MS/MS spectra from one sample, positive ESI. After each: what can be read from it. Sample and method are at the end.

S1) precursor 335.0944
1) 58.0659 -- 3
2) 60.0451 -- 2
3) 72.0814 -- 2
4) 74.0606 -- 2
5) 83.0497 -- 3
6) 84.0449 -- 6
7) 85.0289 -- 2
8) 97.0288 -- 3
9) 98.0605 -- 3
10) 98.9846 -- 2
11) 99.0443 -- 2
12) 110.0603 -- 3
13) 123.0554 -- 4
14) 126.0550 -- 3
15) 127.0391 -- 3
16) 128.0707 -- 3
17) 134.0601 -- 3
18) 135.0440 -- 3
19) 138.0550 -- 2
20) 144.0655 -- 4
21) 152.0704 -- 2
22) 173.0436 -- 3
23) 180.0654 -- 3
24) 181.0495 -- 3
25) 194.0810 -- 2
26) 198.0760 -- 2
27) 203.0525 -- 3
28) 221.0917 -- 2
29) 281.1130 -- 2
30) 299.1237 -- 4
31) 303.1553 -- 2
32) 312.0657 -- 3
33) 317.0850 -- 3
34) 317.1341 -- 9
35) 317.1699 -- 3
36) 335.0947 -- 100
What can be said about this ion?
Losses from the precursor: H2O to 317.0850, C5H8O4 to 203.0525. By mass alone: 144.0655 C6H10NO3+, 138.0550 C7H8NO2+, 134.0601 C8H8NO+, 128.0707 C6H10NO2+, 127.0391 C6H7O3+, 126.0550 C6H8NO2+, 123.0554 C6H7N2O+, 110.0603 C6H8NO+, 99.0443 C5H7O2+, 98.0605 C5H8NO+, 97.0288 C5H5O2+, 85.0289 C4H5O2+, 84.0449 C4H6NO+, 83.0497 C5H7O+, 74.0606 C3H8NO+, 72.0814 C4H10N+. Possible markers: 84.0449 (glutamate or glutamine fragment). Formula: undetermined. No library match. RT 0.6 min.

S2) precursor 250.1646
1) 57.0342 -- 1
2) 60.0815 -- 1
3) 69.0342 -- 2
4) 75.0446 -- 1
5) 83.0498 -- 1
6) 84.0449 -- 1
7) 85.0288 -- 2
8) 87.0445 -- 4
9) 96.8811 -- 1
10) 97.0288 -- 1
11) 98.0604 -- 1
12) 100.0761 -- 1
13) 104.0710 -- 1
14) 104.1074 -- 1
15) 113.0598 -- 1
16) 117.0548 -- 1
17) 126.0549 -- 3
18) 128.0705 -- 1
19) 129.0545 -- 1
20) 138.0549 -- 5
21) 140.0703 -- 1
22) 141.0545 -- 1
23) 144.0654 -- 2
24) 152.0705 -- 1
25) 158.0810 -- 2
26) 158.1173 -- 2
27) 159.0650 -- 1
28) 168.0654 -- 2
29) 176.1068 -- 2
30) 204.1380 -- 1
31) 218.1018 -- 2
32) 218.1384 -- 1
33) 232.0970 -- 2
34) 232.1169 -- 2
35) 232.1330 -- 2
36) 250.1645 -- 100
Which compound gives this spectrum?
Tentative composition C11H24NO5+. The call may need more than this one scan. RT 0.7 min.

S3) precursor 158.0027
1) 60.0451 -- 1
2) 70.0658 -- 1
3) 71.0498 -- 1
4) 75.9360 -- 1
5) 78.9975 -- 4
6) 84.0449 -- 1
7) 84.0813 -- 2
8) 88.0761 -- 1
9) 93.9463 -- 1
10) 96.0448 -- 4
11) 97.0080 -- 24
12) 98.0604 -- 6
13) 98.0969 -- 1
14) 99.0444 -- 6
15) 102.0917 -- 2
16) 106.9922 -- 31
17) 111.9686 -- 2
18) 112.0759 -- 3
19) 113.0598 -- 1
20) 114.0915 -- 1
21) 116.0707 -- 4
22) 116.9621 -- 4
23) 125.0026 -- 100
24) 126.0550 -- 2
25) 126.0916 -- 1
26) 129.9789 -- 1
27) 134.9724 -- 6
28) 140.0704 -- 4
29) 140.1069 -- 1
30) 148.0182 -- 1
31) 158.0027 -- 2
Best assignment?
Formula: undetermined. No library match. RT 1.1 min.

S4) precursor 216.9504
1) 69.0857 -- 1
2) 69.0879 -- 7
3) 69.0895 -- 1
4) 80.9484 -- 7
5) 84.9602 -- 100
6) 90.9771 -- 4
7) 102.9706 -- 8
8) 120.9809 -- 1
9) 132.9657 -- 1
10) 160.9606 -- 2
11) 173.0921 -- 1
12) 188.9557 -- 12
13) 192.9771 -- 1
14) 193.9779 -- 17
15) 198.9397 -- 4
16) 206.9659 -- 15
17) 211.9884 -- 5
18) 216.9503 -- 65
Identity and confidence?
Reads as inorganic or metal-containing ion. Estimated probability 0.80. RT 0.5 min.

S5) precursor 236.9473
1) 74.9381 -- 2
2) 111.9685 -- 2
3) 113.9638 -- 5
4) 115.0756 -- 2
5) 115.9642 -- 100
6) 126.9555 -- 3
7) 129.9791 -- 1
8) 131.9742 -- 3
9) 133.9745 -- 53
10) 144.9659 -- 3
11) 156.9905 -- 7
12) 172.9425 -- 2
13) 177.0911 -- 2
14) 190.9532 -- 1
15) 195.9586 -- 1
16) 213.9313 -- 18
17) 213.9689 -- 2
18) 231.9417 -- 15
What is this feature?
Reads as inorganic or metal-containing ion. Estimated probability 0.80. RT 0.7 min.

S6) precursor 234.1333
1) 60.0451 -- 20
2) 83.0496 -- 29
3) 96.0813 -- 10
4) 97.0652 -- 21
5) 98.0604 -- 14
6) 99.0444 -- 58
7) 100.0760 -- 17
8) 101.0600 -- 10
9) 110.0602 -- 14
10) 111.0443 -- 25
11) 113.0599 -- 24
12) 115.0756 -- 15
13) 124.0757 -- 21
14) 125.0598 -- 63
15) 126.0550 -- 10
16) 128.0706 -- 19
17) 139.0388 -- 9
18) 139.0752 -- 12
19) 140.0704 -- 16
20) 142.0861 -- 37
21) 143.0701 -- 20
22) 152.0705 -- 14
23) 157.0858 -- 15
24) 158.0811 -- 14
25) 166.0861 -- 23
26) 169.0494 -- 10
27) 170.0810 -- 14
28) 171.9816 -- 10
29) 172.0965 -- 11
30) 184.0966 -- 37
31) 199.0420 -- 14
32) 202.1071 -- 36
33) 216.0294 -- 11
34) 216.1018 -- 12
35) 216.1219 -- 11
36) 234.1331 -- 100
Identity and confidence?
[M+H]+ of C10H19NO5; a weak lead is N-(4-hydroxy-2,5-dimethoxy-6-methyloxan-3-yl)acetamide, COC1OC(C)C(OC)C(O)C1NC(C)=O or something close to it. Likely class: Organooxygen compounds. Estimated probability 0.50. RT 1.3 min.
Annotated peaks: m/z 60.0451 C2H6NO+ (C8H14O4 lost); m/z 83.0496 C5H7O+ (C5H13NO4 lost); m/z 96.0813 C6H10N+ (C4H10O5 lost); m/z 97.0652 C6H9O+ (C4H11NO4 lost); m/z 98.0604 C5H8NO+ (C5H12O4 lost); m/z 99.0444 C5H7O2+ (C5H13NO3 lost); m/z 100.0760 C5H10NO+ (C5H10O4 lost); m/z 101.0600 C5H9O2+ (C5H11NO3 lost); m/z 110.0602 C6H8NO+ (C4H12O4 lost); m/z 111.0443 C6H7O2+ (C4H13NO3 lost); m/z 113.0599 C6H9O2+ (C4H11NO3 lost); m/z 115.0756 C6H11O2+ (C4H9NO3 lost); m/z 124.0757 C7H10NO+ (C3H10O4 lost); m/z 125.0598 C7H9O2+ (C3H11NO3 lost); m/z 126.0550 C6H8NO2+ (C4H12O3 lost); m/z 128.0706 C6H10NO2+ (C4H10O3 lost); m/z 139.0388 C7H7O3+ (C3H13NO2 lost); m/z 139.0752 C8H11O2+ (C2H9NO3 lost); m/z 140.0704 C7H10NO2+ (C3H10O3 lost); m/z 142.0861 C7H12NO2+ (C3H8O3 lost); m/z 143.0701 C7H11O3+ (C3H9NO2 lost); m/z 152.0705 C8H10NO2+ (C2H10O3 lost); m/z 157.0858 C8H13O3+ (C2H7NO2 lost); m/z 158.0811 C7H12NO3+ (C3H8O2 lost); m/z 166.0861 C9H12NO2+ (CH8O3 lost); m/z 170.0810 C8H12NO3+ (C2H8O2 lost); m/z 172.0965 C8H14NO3+ (C2H6O2 lost); m/z 184.0966 C9H14NO3+ (CH6O2 lost); m/z 202.1071 C9H16NO4+ (CH4O lost); m/z 234.1331 C10H20NO5+ precursor

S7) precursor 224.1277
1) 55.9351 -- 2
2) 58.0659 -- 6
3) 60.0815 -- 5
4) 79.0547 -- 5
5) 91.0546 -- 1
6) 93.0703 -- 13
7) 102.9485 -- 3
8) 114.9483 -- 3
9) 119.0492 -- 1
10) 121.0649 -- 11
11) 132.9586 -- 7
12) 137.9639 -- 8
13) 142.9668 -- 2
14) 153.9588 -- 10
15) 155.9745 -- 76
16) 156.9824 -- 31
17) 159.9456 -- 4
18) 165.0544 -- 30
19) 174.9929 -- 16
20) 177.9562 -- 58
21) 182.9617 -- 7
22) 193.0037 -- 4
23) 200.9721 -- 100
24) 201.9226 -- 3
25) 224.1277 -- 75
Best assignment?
Tentative composition C12H18NO3+. Some main peaks are unassigned, so the spectrum may be mixed. RT 0.4 min.

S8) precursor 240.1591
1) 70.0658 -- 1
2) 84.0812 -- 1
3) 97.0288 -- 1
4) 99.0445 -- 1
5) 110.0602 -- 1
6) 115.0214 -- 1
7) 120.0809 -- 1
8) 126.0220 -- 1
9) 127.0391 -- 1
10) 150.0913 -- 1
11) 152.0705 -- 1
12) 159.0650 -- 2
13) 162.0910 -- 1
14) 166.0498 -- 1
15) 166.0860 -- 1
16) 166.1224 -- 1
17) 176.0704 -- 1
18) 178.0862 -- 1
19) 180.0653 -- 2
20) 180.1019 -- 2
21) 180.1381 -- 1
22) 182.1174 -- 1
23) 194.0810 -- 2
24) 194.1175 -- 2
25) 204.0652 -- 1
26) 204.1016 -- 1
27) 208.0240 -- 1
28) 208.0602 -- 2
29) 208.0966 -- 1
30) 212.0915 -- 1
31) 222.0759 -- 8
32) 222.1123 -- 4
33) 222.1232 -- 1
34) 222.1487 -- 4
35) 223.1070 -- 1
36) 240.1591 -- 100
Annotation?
Tentative composition C13H22NO3+. RT 1.4 min.

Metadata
Source given for the study: environmental samples
Mass spectrometer: QExactive+
Study design: Interlaboratory ring trial of non-targeted LC-MS/MS of dissolved organic matter (DOM). Seawater DOM extract was mixed with different amounts of Synechococcus algal extract and spiked with standards, and this data set comes from one laboratory. The design supports comparing sample types with differing algal extract proportions.
This injection: treatment: marine DOM only; material: seawater DOM extract (SPE PPL) mixed with algal extract
Study: DOM LCMS Interlab Ring Trial - Lab 9
Keywords: Interlab DOM LCMS ring trial
MassIVE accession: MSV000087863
